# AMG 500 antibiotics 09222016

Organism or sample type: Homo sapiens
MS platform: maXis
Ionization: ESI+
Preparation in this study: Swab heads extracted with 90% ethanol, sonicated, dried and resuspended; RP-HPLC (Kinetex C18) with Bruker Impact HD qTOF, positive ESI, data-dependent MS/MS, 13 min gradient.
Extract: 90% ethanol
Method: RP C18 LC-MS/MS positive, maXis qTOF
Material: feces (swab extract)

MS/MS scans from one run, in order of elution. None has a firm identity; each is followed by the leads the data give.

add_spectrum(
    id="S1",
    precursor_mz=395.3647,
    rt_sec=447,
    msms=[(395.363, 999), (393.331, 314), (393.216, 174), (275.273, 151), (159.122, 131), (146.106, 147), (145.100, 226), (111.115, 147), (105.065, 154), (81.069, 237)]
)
Small ions: 105.065 C3H9N2O2+.

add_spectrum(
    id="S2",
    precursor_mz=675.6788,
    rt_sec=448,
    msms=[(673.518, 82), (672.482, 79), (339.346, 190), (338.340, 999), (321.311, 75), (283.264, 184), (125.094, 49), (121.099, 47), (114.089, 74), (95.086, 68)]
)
Small ions: 95.086 C7H11+. Ranked ion formulas (unconfirmed): C44H87N2O2+ (score 0.23, explains 37%).

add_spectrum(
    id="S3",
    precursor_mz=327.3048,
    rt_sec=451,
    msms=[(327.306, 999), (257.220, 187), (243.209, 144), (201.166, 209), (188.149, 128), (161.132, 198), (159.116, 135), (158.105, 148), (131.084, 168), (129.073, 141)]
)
Tentative composition C24H39+. A better scan would help confirm this.
